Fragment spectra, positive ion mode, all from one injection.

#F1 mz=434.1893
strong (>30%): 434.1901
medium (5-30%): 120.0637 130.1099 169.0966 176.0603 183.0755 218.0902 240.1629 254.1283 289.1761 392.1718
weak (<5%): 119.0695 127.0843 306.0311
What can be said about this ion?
[M+H]+ of C25H27N3O2S; best candidate, uncertain: Brexpiprazole, O=c1ccc2ccc(OCCCCN3CCN(c4cccc5sccc45)CC3)cc2[nH]1. A better scan would help confirm this. It comes off at 0.6 min.
Peaks:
  434.1901 precursor
  254.1283 C15H16N3O+ (loss of C10H12OS)
  218.0902 C11H12N3O2+
  169.0966 C8H13N2O2+
Structure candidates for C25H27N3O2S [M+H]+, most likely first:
  Brexpiprazole, O=c1ccc2ccc(OCCCCN3CCN(c4cccc5sccc45)CC3)cc2[nH]1, p=54%
  not listed, p=46%

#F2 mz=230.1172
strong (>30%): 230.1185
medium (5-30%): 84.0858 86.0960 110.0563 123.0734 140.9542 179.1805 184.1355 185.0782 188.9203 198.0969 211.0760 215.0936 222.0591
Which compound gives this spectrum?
Ion formula probably C14H16NO2+. It comes off at 1.2 min.

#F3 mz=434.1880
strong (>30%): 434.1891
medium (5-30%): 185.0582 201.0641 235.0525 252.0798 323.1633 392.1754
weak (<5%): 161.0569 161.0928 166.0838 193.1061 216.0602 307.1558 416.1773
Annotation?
[M+H]+ of C25H27N3O2S; best candidate, uncertain: Brexpiprazole, O=c1ccc2ccc(OCCCCN3CCN(c4cccc5sccc45)CC3)cc2[nH]1. A better scan would help confirm this. It comes off at 0.7 min.
Peaks:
  434.1891 precursor
  416.1773 C25H26N3OS+ (loss of H2O)
  392.1754 C23H26N3OS+ (loss of C2H2O)
  201.0641 C11H9N2O2+
  185.0582 C12H9O2+
Structure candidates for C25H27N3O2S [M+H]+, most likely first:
  Brexpiprazole, O=c1ccc2ccc(OCCCCN3CCN(c4cccc5sccc45)CC3)cc2[nH]1, p=55%
  not listed, p=45%

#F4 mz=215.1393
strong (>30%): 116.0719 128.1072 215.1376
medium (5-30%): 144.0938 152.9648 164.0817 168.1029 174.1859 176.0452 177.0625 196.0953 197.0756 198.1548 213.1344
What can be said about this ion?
Ion formula C10H19N2O3+; adduct and structure open. A better scan would help confirm this. It comes off at 0.7 min.

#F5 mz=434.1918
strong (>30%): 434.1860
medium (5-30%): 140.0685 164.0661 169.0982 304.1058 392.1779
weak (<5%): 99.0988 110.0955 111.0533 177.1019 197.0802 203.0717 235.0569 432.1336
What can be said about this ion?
Ion formula probably C25H28N3O2S+. A better scan would help confirm this. It comes off at 0.6 min.

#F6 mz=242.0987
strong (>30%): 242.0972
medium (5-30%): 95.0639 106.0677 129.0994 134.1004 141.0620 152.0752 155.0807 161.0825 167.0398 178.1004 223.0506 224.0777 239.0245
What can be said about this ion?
Ion formula probably C9H17NNaO5+. A better scan would help confirm this. It comes off at 0.9 min.

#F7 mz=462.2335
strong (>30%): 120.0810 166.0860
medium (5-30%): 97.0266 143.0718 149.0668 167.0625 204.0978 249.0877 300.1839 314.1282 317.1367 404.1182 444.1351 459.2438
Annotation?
Low-mass fragments fit 120.0810 C8H10N+. Formula: undetermined. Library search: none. It comes off at 0.8 min.

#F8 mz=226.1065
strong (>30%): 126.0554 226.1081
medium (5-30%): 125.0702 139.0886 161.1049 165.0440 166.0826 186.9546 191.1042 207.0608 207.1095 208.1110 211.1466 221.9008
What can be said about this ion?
Ion formula probably C11H16NO4+. A better scan would help confirm this. It comes off at 1.4 min.

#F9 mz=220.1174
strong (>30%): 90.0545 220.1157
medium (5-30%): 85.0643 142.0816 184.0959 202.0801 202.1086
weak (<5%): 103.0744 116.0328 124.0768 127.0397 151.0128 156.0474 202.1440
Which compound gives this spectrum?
[M+H]+ of C9H17NO5; best candidate, uncertain: pantothenic acid, CC(C)(CO)C(O)C(=O)NCCC(=O)O. It comes off at 0.9 min.
Peaks:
  220.1157 precursor
  184.0959 C9H14NO3+ (loss of 2 H2O)
  127.0397 C6H7O3+ (loss of C3H11NO2)
  116.0328 C4H6NO3+ (loss of C5H12O2)
  103.0744 C5H11O2+ (loss of C4H7NO3)
  90.0545 C3H8NO2+ (loss of C6H10O3)
  85.0643 C5H9O+ (loss of C4H9NO4)
Structure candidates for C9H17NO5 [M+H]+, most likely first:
  pantothenic acid, CC(C)(CO)C(O)C(=O)NCCC(=O)O, p=58%
  not listed, p=42%

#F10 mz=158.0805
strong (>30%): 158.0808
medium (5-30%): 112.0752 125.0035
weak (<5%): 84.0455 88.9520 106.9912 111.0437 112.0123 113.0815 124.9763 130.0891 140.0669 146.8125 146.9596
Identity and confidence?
C7H12NO3+; most likely C7H11NO3 as [M+H]+. No structure assigned. It comes off at 0.8 min.

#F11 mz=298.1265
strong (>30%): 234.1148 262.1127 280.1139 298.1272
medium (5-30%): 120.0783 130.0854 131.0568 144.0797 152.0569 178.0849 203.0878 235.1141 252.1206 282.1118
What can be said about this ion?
Ion formula C14H20NO6+; adduct and structure open. A better scan would help confirm this. It comes off at 0.8 min.

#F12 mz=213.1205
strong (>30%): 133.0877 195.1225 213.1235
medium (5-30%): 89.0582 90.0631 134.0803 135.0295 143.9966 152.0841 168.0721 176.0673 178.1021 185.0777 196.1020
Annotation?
Low-mass fragments fit 134.0803 C5H12NO3+, 89.0582 C4H9O2+. Formula: undetermined. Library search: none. It comes off at 1.0 min.

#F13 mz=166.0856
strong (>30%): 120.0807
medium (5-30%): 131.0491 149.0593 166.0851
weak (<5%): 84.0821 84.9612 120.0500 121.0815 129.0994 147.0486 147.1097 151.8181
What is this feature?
Likely Phenylalanine, NC(Cc1ccccc1)C(=O)O (C9H11NO2, [M+H]+). A better scan would help confirm this. It comes off at 0.7 min.
Peaks:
  166.0851 precursor
  149.0593 C9H9O2+ (loss of NH3)
  131.0491 C9H7O+ (loss of H2O + NH3)
  120.0807 C8H10N+ phenylalanine immonium
Structure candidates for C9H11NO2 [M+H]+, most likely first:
  Phenylalanine, NC(Cc1ccccc1)C(=O)O, p=74%
  not listed, p=26%

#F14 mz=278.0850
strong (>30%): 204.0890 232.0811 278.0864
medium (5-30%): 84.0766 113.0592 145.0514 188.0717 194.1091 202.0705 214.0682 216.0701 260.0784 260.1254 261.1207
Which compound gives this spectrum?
Precursor loses CH2O2 + H2O to 214.0682. Formula: undetermined. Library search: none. It comes off at 0.8 min.

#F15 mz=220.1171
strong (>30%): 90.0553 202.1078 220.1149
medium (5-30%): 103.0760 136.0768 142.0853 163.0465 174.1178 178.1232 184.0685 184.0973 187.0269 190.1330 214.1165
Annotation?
Formula candidates: C9H18NO5+ (54% of fragment height). Top candidate: [M+H]+ of C9H17NO5. Under C9H18NO5+: fragment formulas: 202.1078 C9H16NO4+, 184.0973 C9H14NO3+, 142.0853 C7H12NO2+, 103.0760 C5H11O2+, 90.0553 C3H8NO2+. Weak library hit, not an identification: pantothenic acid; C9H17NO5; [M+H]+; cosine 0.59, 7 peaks. It comes off at 0.9 min.

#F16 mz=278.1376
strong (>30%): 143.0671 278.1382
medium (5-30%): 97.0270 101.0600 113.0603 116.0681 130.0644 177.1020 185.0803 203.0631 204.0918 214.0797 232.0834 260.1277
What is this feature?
Ion formula probably C15H20NO4+. A better scan would help confirm this. It comes off at 0.8 min.

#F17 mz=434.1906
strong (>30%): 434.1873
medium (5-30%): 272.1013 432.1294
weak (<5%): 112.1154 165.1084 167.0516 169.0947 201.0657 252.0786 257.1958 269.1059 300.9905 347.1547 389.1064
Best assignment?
Ion formula probably C25H28N3O2S+. A better scan would help confirm this. It comes off at 0.7 min.

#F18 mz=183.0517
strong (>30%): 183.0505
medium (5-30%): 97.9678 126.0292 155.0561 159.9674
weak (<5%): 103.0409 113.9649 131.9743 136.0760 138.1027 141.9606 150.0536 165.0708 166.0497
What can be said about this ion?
[M+H]+ of C6H6N4O3; best candidate, uncertain: 1-methyluric acid, Cn1c(=O)[nH]c2[nH]c(=O)[nH]c2c1=O. It comes off at 0.6 min.

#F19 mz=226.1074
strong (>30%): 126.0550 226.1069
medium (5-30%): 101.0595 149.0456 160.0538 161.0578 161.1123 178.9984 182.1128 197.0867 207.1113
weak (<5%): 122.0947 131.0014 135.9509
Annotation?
Ion formula probably C11H16NO4+. It comes off at 1.4 min.

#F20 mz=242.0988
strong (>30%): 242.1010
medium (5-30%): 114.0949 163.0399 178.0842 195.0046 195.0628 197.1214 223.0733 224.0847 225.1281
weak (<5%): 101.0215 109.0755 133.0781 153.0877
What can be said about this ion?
Ion formula probably C9H17NNaO5+. A better scan would help confirm this. It comes off at 0.9 min.

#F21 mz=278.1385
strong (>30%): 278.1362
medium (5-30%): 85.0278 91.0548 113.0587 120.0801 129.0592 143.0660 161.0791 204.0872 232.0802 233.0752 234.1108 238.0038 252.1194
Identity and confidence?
C15H20NO4+; most likely C15H19NO4 as [M+H]+. No structure assigned. It comes off at 0.9 min.

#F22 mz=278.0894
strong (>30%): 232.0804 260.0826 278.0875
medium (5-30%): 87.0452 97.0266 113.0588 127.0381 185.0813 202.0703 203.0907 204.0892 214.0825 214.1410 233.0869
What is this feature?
Precursor loses C2H2O3 to 204.0892. Formula: undetermined. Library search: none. It comes off at 0.8 min.

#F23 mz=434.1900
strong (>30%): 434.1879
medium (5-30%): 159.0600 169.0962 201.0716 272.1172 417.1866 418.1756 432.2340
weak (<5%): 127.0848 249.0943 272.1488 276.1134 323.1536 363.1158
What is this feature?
Tentatively Brexpiprazole, O=c1ccc2ccc(OCCCCN3CCN(c4cccc5sccc45)CC3)cc2[nH]1 or a related isomer (C25H27N3O2S, [M+H]+). A better scan would help confirm this. It comes off at 0.7 min.
Peaks:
  434.1879 precursor
  363.1158 C21H19N2O2S+ (loss of C4H9N)
  323.1536 C23H19N2+ (loss of C2H9NO2S)
  272.1172 C18H14N3+ (loss of C7H14O2S)
  249.0943 C14H17O2S+ (loss of C11H11N3)
  201.0716 C13H13S+
  169.0962 C8H13N2O2+
Structure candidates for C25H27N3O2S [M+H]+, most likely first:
  Brexpiprazole, O=c1ccc2ccc(OCCCCN3CCN(c4cccc5sccc45)CC3)cc2[nH]1, p=38%
  not listed, p=62%

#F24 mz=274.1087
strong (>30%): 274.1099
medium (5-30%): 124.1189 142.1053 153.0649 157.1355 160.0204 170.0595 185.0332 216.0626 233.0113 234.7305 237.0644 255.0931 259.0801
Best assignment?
Formula: undetermined. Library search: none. It comes off at 1.2 min.

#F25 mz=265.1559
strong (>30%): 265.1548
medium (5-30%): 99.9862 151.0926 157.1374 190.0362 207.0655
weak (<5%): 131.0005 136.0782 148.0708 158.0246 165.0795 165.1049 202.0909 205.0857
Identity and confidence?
Ion formula probably C14H21N2O3+. A better scan would help confirm this. It comes off at 1.5 min.

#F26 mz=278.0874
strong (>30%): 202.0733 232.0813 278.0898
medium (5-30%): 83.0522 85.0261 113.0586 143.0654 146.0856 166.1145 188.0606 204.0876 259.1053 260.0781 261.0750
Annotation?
Precursor loses H2O to 260.0781, CH2O2 to 232.0813, C2H2O3 to 204.0876. Formula: undetermined. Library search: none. It comes off at 0.7 min.

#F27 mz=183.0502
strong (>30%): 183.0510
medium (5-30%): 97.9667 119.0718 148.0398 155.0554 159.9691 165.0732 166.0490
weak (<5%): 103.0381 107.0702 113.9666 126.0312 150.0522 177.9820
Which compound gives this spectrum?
Ion formula probably C6H7N4O3+. A better scan would help confirm this. It comes off at 0.5 min.

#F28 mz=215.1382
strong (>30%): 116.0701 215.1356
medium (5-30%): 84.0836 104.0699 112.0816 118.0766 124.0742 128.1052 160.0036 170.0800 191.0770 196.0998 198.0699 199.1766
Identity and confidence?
Ion formula probably C10H19N2O3+. It comes off at 0.8 min.
Peaks:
  170.0800 C8H12NO3+ (loss of C2H7N)
  124.0742 C7H10NO+ (loss of C3H9NO2)
  116.0701 C5H10NO2+ (loss of C5H9NO)
  104.0699 C4H10NO2+ (loss of C6H9NO)

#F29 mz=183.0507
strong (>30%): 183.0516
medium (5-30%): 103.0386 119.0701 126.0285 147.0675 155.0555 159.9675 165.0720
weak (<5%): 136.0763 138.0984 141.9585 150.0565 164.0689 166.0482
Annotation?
C6H7N4O3+; most likely C6H6N4O3 as [M+H]+. No structure assigned. It comes off at 0.6 min.

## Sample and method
Organism or sample type: Homo sapiens
Mass spectrometer: maXis
Study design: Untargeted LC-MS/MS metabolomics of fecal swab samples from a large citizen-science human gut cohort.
Material: feces
Clinical group: unhealthy (not otherwise specified)
Extract: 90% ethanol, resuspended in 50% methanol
Dataset: AmericanGut3K dataset
Keywords: Fecal
